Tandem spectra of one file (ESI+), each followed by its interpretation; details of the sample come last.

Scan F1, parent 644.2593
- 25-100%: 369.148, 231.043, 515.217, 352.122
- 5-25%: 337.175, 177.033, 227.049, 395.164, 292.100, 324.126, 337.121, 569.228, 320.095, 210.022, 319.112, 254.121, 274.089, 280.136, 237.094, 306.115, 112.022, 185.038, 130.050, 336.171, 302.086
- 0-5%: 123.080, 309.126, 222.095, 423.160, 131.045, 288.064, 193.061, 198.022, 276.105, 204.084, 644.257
Losses from the precursor: C2H5NO2 to 569.228, C5H7NO3 to 515.217. Small ions: 130.050 C5H8NO3+. Elutes at 163 s.

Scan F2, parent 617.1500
- 25-100%: 617.148 [C27H30NaO15+ (precursor)], 453.080 [C21H18NaO10+], 138.055
- 5-25%: 166.050, 435.069 [C21H16NaO9+], 381.058 [C18H14NaO8+], 599.138 [C27H28NaO14+ (loss of H2O)], 349.031 [C17H10NaO7+], 139.059, 333.037 [C17H10NaO6+], 471.091 [C21H20NaO11+], 110.060, 321.036 [C16H10NaO6+], 167.053, 168.066, 351.048 [C17H12NaO7+], 194.045, 212.056, 154.050, 379.044 [C18H12NaO8+]
- 0-5%: 178.050, 213.059, 497.104 [C23H22NaO11+], 195.048, 85.028 [C4H5O2+], 136.039, 169.069, 196.060, 156.066, 308.029, 226.072, 409.054, 179.053, 363.049, 244.081, 447.348
[M+Na]+ of C27H30O15; probably 2''-O-rhamnosylisoorietin, CC1OC(OC2C(c3c(O)cc4oc(-c5ccc(O)c(O)c5)cc(=O)c4c3O)OC(CO)C(O)C2O)C(O)C(O)C1O or a near isomer. Confidence 0.76. Elutes at 164 s.
Structure candidates for C27H30O15 [M+Na]+, most likely first: 2''-O-rhamnosylisoorietin, CC1OC(OC2C(c3c(O)cc4oc(-c5ccc(O)c(O)c5)cc(=O)c4c3O)OC(CO)C(O)C2O)C(O)C(O)C1O 0.11; something else 0.89

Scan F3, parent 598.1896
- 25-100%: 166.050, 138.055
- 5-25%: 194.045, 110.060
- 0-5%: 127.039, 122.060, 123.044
Formula candidates: C23H37NO15P+ 0.54; C28H33NNaO12+ 0.36. Assuming C23H37NO15P+: fragment formulas: 194.045 C9H8NO4+, 166.050 C8H8NO3+, 138.055 C7H8NO2+, 127.039 C6H7O3+, 110.060 C6H8NO+. Elutes at 179 s.

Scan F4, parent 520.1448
- 25-100%: 373.180, 207.065 [C11H11O4+], 175.039 [C10H7O3+]
- 5-25%: 270.149 [C17H20NO2+], 162.022, 179.049 [C13H7O+], 252.141, 288.162, 76.022, 195.138 [C12H19O2+], 147.044 [C9H7O2+], 116.016, 119.049 [C8H7O+], 149.133 [C11H17+], 144.011, 351.108 [C17H19O8+], 212.164, 177.127 [C12H17O+], 81.070 [C6H9+], 445.199, 312.126
- 0-5%: 151.112 [C10H15O+], 159.117 [C12H15+], 133.101 [C10H13+], 91.054 [C7H7+], 253.126, 355.170, 270.174, 129.066, 233.059, 81.034, 327.174, 111.026, 219.174, 391.189, 130.050
Tentative composition C24H26NO12+. Confidence 0.77. Elutes at 166 s.

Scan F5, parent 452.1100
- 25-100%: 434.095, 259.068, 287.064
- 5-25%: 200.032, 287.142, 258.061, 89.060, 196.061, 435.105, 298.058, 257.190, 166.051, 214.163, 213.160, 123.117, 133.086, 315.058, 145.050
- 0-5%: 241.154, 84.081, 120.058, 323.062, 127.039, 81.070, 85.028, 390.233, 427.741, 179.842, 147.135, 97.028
Small ions: 123.117 C9H15+, 89.060 C4H9O2+. Elutes at 176 s.

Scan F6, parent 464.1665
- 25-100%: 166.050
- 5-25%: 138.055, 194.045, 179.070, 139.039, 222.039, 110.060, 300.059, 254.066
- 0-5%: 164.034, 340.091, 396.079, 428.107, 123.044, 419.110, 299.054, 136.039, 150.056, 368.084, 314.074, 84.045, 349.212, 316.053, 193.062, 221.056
Formula candidates: C21H26N3O9+ 0.42. Small ions: 139.039 C7H7O3+, 138.055 C7H8NO2+, 110.060 C6H8NO+. Elutes at 178 s.

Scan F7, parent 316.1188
- 25-100%: 131.049 [C9H7O+], 218.064, 270.112 [C16H16NO3+ (loss of CH2O2)], 242.118 [C15H16NO2+ (loss of C2H2O3)], 217.061, 298.107 [C17H16NO4+ (loss of H2O)], 138.055 [C7H8NO2+], 139.063 [C7H9NO2+•], 150.055 [C8H8NO2+]
- 5-25%: 103.054 [C8H7+], 138.067 [C8H10O2+•], 118.065 [C8H8N+], 133.065 [C9H9O+], 252.102 [C16H14NO2+ (loss of CH2O2 + H2O)], 241.109 [C15H15NO2+•], 140.071 [C7H10NO2+], 110.060 [C6H8NO+], 105.070 [C8H9+], 280.096 [C17H14NO3+ (loss of 2 H2O)], 236.106 [C16H14NO+ (loss of CH4O4)], 119.073, 272.109
- 0-5%: 159.045 [C10H7O2+], 86.096 [C5H12N+], 305.125, 123.044, 95.049, 256.079, 242.093, 166.050, 270.083, 121.065, 112.075, 143.117
Ion C17H18NO5+, likely [M+H]+ of C17H17NO5; structure open. Confidence 0.90. Elutes at 165 s.

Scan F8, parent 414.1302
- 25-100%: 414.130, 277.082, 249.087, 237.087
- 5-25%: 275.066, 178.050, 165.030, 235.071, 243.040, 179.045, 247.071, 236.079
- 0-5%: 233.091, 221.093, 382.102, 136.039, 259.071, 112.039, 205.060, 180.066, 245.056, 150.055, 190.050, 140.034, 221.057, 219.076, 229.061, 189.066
Formula candidates: C20H20N3O7+ 0.64. The first would be C20H19N3O7 as [M+H]+. Assuming C20H20N3O7+: assigned ions: 382.102 C19H16N3O6+, 277.082 C13H13N2O5+, 275.066 C13H11N2O5+, 259.071 C13H11N2O4+, 249.087 C12H13N2O4+, 247.071 C12H11N2O4+, 243.040 C12H7N2O4+, 237.087 C11H13N2O4+, 235.071 C11H11N2O4+, 233.091 C12H13N2O3+, 221.093 C11H13N2O3+, 179.045 C8H7N2O3+, 178.050 C9H8NO3+, 165.030 C7H5N2O3+, 136.039 C7H6NO2+. Elutes at 174 s.

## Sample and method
Species: Zea mays, Bacillus subtilis
MS platform: Q-Exactive
Preparation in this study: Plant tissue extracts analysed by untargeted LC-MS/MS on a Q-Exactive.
Time: time point T4
Material: sprout
Project: Corn Time Laps II
Keywords: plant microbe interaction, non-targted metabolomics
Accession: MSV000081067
